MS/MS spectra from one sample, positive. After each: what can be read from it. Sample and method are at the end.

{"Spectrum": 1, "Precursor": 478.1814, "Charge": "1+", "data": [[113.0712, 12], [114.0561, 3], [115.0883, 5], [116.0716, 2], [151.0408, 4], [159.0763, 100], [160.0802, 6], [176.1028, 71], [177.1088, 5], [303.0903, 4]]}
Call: Small ions: 159.0763 C6H11N2O3+, 113.0712 C5H9N2O+. RT 1.4 min.

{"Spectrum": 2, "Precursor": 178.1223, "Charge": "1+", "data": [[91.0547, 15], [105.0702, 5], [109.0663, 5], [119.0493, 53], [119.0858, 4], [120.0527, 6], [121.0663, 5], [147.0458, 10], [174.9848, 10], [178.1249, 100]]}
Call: Neutral losses: C3H9N to 119.0493. Small ions: 119.0858 C9H11+, 105.0702 C8H9+, 91.0547 C7H7+. Often a marker: 91.0547 (benzyl or tropylium); isomers are possible. Candidate ion formulas, none certain: C11H16NO+ 0.09. RT 1.4 min.

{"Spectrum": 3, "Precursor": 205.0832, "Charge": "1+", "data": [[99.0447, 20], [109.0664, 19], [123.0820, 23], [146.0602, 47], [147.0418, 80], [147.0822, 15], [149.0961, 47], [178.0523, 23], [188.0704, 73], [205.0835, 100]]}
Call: Tentative composition C10H14NaO3+. RT 1.4 min.

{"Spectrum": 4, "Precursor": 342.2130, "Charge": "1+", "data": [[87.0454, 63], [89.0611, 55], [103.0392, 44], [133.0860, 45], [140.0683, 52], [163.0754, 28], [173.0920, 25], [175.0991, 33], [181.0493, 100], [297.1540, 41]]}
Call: Ion formula C14H32NO8+; adduct and structure open. This scan alone may not settle the call. Confidence 0.95. RT 1.4 min.
Peak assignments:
  297.1540 C12H25O8+ (loss of C2H7N)
  181.0493 C9H9O4+ (loss of C5H23NO4)
  175.0991 C11H13NO+•
  163.0754 C10H11O2+ (loss of C4H21NO6)
  103.0392 C4H7O3+

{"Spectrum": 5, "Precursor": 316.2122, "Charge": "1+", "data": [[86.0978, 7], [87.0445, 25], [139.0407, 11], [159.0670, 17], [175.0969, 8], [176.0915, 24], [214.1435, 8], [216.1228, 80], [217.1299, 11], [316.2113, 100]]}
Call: Ion C16H30NO5+, likely [M+H]+ of C16H29NO5; structure open. This scan alone may not settle the call. Confidence 0.92. RT 1.4 min.
Peak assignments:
  316.2113 C16H30NO5+ (precursor)
  216.1228 C10H18NO4+ (loss of C6H12O)
  214.1435 C11H20NO3+ (loss of C5H10O2)
  176.0915 C7H14NO4+ (loss of C9H16O)
  175.0969 C8H15O4+ (loss of C8H15NO)
  87.0445 C4H7O2+
Candidates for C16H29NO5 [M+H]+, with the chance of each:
  COC(=O)CCC(=O)OCCN1C(C)(C)CC(O)CC1(C)C 0.44
  C=C(CC(=O)OC)OOCCN1C(C)(C)CC(O)CC1(C)C 0.05
  COC(=O)CCC(=O)OCCN1C(C)(C)CCC(O)C1(C)C 0.03
  not listed 0.48

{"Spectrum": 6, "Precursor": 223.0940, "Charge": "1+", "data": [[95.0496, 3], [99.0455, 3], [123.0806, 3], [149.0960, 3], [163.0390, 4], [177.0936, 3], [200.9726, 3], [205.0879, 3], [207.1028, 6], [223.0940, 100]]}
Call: Ion formula C10H16NaO4+; adduct and structure open. This scan alone may not settle the call. RT 1.5 min.

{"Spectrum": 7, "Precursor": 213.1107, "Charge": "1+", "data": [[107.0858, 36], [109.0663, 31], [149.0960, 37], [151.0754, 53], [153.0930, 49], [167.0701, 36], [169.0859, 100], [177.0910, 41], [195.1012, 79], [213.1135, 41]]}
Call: Tentative composition C9H18NaO4+. This spectrum alone may not be enough to confirm it. RT 1.5 min.

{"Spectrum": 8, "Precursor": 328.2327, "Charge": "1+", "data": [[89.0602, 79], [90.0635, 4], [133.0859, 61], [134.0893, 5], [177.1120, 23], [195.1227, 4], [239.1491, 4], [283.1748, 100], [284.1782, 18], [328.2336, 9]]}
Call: [M+NH4]+ of C14H30O7; best candidate, uncertain: CCOCCOCCOCCOCCOCCOCCO. Likely class: Organooxygen compounds. Confidence 0.62. RT 1.5 min.
Peak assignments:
  328.2336 C14H34NO7+ (precursor)
  283.1748 C12H27O7+ (loss of C2H7N)
  239.1491 C10H23O6+ (loss of C4H11NO)
  195.1227 C8H19O5+ (loss of C6H15NO2)
  177.1120 C8H17O4+ (loss of C6H17NO3)
  89.0602 C4H9O2+
Candidates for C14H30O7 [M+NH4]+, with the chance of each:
  CCOCCOCCOCCOCCOCCOCCO 0.62
  not listed 0.38

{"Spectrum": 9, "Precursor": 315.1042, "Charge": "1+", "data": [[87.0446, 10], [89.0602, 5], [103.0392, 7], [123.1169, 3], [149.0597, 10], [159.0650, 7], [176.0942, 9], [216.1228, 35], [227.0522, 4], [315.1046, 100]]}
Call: Small ions: 103.0392 C4H7O3+, 89.0602 C4H9O2+, 87.0446 C4H7O2+. Often a marker: 89.0602 (polyethylene glycol unit); isomers are possible. RT 1.5 min.

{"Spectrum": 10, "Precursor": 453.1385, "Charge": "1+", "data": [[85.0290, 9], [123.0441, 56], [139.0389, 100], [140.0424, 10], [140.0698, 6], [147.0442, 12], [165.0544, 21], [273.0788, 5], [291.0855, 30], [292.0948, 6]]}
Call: Tentatively Catechin 7-O-glucopyranoside, OCC1OC(Oc2cc(O)c3c(c2)OC(c2ccc(O)c(O)c2)C(O)C3)C(O)C(O)C1O or a related isomer (C21H24O11, [M+H]+). Likely class: Flavonoids. Confidence 0.50. RT 1.5 min.
Peak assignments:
  291.0855 C15H15O6+ (loss of C6H10O5)
  165.0544 C9H9O3+
  147.0442 C9H7O2+
  139.0389 C7H7O3+
  123.0441 C7H7O2+
  85.0290 C4H5O2+
Candidates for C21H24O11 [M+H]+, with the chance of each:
  Catechin 7-O-glucopyranoside, OCC1OC(Oc2cc(O)c3c(c2)OC(c2ccc(O)c(O)c2)C(O)C3)C(O)C(O)C1O 0.50
  Catechin-5-O-glucoside, OCC1OC(Oc2cc(O)cc3c2CC(O)C(c2ccc(O)c(O)c2)O3)C(O)C(O)C1O 0.17
  Catechin 4'-O-glucopyranoside, OCC1OC(Oc2ccc(C3Oc4cc(O)cc(O)c4CC3O)cc2O)C(O)C(O)C1O 0.07
  Catechin 3'-glucoside, OCC1OC(Oc2cc(C3Oc4cc(O)cc(O)c4CC3O)ccc2O)C(O)C(O)C1O 0.05
  not listed 0.21

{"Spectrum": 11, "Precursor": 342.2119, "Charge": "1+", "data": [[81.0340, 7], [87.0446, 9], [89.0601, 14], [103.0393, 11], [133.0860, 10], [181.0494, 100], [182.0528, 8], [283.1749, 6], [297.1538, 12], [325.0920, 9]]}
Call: Tentative composition C14H32NO8+. Confidence 0.67. RT 1.5 min.
Peak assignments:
  297.1538 C12H25O8+ (loss of C2H7N)
  283.1749 C12H27O7+ (loss of C2H5NO)
  181.0494 C9H9O4+ (loss of C5H23NO4)
  103.0393 C4H7O3+
  89.0601 C4H9O2+
  87.0446 C4H7O2+
  81.0340 C5H5O+

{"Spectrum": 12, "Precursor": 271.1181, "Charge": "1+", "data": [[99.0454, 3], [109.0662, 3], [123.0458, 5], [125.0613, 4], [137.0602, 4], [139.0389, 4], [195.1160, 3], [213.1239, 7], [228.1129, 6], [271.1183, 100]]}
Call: Neutral losses: HNCO to 228.1129, C6H10O4 to 125.0613, C6H10O5 to 109.0662. Small ions: 137.0602 C8H9O2+. RT 1.5 min.

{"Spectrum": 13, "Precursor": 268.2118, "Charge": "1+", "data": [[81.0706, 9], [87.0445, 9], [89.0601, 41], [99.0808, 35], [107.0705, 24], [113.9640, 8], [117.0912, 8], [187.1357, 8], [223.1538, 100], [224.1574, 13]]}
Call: Ion C12H30NO5+, likely [M+NH4]+ of C12H26O5; structure open. Confidence 0.83. RT 1.5 min.
Peak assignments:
  223.1538 C10H23O5+ (loss of C2H7N)
  117.0912 C6H13O2+ (loss of C6H17NO3)
  107.0705 C4H11O3+ (loss of C8H19NO2)
  99.0808 C6H11O+ (loss of C6H19NO4)
  89.0601 C4H9O2+ (loss of C8H21NO3)
  87.0445 C4H7O2+ (loss of C8H23NO3)
  81.0706 C6H9+ (loss of C6H21NO5)

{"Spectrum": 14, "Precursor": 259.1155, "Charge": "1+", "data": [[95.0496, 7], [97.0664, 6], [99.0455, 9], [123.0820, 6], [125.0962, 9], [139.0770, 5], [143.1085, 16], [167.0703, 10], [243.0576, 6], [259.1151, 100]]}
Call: Small ions: 95.0496 C6H7O+. RT 1.6 min.

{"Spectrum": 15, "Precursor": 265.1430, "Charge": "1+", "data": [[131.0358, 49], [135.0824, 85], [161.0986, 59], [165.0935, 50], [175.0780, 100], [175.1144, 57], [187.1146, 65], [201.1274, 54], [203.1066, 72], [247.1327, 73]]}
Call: Neutral losses: H2O to 247.1327, CH2O2 + H2O to 201.1274. RT 1.6 min.

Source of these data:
Listed for the study as a whole: Homo sapiens, environmental samples
Instrument: Orbitrap (Q-Exactive)
Study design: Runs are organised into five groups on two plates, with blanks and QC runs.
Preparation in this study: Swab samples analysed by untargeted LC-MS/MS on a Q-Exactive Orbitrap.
Material: swab
MassIVE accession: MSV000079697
